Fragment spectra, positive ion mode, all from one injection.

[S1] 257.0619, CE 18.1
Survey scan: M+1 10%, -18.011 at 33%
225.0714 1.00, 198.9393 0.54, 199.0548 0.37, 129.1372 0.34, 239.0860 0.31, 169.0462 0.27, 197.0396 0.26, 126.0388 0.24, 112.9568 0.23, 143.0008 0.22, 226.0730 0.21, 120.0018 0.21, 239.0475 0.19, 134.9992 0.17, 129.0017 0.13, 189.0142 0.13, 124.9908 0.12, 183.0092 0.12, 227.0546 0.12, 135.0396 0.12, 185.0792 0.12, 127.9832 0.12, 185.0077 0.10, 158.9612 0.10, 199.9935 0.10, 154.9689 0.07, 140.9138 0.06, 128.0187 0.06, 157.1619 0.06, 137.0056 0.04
Neutral losses: C2H4O2 to 197.0396. No formula scored well. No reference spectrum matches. It comes off at 70 s.

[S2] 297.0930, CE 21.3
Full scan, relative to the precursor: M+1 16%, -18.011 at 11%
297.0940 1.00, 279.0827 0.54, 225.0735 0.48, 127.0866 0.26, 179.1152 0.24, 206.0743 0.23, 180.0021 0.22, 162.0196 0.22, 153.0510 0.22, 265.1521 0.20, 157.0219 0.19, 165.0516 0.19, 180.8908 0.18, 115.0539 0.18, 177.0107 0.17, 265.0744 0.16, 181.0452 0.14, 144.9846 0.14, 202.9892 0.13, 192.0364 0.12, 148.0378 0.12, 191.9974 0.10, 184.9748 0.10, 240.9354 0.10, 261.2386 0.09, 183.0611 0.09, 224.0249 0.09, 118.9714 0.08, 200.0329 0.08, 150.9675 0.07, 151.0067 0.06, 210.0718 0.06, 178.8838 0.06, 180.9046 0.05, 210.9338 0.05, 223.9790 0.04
Neutral losses: H2O to 279.0827, C5H8O4 to 165.0516. Fragments with one fitting formula: 115.0539 C9H7+. No formula scored well. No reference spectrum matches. It comes off at 72 s.

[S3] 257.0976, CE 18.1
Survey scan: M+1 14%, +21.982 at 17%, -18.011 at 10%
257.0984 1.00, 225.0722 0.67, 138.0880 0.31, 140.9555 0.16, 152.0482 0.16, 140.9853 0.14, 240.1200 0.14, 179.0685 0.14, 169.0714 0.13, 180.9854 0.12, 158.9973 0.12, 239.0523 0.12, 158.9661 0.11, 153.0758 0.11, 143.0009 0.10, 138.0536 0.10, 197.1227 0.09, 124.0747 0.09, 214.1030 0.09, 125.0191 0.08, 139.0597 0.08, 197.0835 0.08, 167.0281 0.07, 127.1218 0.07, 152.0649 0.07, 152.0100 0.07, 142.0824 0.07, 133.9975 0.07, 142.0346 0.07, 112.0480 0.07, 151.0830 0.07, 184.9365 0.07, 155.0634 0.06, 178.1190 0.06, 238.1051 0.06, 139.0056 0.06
Neutral losses: CH4O to 225.0722. No formula scored well. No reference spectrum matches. It comes off at 73 s.

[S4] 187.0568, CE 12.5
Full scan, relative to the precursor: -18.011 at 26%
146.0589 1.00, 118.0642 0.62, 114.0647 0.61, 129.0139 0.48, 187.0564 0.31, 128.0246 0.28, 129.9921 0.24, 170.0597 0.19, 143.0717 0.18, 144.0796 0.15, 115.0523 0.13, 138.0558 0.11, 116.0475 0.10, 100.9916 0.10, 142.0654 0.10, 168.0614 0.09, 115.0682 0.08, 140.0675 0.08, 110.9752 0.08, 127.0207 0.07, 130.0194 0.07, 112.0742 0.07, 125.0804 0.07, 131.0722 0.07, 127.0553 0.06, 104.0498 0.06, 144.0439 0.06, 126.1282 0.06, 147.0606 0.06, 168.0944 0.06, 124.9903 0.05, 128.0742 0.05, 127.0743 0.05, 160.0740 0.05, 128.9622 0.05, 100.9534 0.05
Fragments with one fitting formula: 114.0647 C4H8N3O+. No formula scored well. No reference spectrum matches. It comes off at 73 s.

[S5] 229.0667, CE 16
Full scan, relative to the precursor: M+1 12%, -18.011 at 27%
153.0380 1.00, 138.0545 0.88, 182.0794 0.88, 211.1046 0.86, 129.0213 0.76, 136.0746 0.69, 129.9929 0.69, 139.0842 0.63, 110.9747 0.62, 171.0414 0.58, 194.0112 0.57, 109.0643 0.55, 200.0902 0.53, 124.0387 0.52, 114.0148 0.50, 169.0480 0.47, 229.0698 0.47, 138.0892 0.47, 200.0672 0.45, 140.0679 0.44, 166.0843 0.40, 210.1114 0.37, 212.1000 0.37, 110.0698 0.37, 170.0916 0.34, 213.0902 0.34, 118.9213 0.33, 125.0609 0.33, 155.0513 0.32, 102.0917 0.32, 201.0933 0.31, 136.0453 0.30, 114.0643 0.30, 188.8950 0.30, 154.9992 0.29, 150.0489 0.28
No formula scored well. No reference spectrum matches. It comes off at 74 s.

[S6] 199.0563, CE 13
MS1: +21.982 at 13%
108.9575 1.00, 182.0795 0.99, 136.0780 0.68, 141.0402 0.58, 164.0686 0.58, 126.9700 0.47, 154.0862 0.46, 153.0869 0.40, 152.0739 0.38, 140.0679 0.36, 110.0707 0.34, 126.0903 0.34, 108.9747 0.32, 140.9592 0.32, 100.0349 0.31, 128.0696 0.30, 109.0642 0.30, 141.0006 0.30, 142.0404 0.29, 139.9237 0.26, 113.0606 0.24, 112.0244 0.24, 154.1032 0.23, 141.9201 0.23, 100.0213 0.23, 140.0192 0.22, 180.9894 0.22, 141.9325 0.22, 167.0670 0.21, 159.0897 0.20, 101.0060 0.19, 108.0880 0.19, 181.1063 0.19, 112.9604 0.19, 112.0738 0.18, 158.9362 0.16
No formula scored well. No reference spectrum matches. It comes off at 75 s.

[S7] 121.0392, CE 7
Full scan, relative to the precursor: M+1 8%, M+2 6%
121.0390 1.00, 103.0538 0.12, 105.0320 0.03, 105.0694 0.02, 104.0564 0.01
Ion formula probably C6H5N2O+. Another ion of the same compound would help confirm this. It comes off at 81 s.

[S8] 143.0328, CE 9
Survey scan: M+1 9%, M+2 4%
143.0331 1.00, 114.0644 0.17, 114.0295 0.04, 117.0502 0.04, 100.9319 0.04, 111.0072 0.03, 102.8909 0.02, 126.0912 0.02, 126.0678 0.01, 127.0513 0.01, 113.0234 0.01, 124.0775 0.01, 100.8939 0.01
Neutral losses: CH4O to 111.0072. Fragments with one fitting formula: 113.0234 C5H5O3+, 111.0072 C5H3O3+. No formula scored well. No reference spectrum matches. It comes off at 81 s.

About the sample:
Species: Homo sapiens
Acquired on: Agilent 6550 QTOF
Sample metadata: clinical group: unexplained infertility; method: RPLC positive mode; material: follicular fluid; fertility status: UI; sample source: Follicular fluid
Study: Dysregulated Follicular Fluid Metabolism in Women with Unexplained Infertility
